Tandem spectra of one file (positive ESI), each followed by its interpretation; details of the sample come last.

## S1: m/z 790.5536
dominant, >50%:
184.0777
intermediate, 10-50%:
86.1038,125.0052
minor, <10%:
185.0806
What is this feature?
Tentatively the lipid PC 34:2;O2 (C42H80NO10P, [M+H]+). A better scan would help confirm this. Eluted at 359 s.
Annotated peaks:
  184.0777 C12H10NO+

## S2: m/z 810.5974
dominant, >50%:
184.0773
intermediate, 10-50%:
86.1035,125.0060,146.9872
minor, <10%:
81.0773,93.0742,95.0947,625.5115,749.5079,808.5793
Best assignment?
Likely the lipid PC 38:4 (C46H84NO8P, [M+H]+). Eluted at 479 s.
Annotated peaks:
  184.0773 C12H10NO+

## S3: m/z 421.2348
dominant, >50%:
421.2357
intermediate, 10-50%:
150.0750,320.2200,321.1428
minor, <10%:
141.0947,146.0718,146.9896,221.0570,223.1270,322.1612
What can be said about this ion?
Tentatively Tri(butoxyethyl)phosphate, CCCCOCCOP(=O)(OCCOCCCC)OCCOCCCC (C18H39O7P, [M+Na]+). Eluted at 427 s.

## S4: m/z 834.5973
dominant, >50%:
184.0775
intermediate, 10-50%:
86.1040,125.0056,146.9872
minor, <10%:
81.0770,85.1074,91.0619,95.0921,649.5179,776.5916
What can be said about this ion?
Ion C48H85NO8P+, likely [M+H]+ of C48H84NO8P; structure open. Eluted at 395 s.
Annotated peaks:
  184.0775 C12H10NO+

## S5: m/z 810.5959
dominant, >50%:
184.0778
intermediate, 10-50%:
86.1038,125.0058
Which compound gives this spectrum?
Ion C46H85NO8P+, likely [M+H]+ of C46H84NO8P; structure open. Likely class: Glycerophospholipids. Eluted at 529 s.
Annotated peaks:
  184.0778 C12H10NO+

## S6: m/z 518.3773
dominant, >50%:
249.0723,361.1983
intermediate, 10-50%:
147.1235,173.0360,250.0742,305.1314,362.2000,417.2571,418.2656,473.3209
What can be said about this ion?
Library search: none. Formula: undetermined. Losses from the precursor: C2H7N to 473.3209. Eluted at 309 s.

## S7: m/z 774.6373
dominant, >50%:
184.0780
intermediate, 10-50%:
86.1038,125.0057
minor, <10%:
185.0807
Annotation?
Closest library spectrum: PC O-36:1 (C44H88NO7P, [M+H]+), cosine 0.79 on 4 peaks; too weak to name it. Formula: undetermined. Eluted at 335 s.

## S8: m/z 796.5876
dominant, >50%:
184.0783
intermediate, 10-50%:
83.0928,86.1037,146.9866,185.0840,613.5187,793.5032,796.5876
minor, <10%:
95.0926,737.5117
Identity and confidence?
Ion formula C45H83NO8P+; adduct and structure open. Some main peaks are unassigned, so the spectrum may be mixed. Eluted at 440 s.

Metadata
Species: Mus musculus
Instrument: impact
Treatment: Leishmania major infection
Time: 8 weeks post-infection
Extract: organic (dichloromethane:methanol 3:1)
Material: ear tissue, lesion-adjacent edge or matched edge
Project: Leishmania major ear infection Apr 2017
Tags: cutaneous leishmaniasis, ear
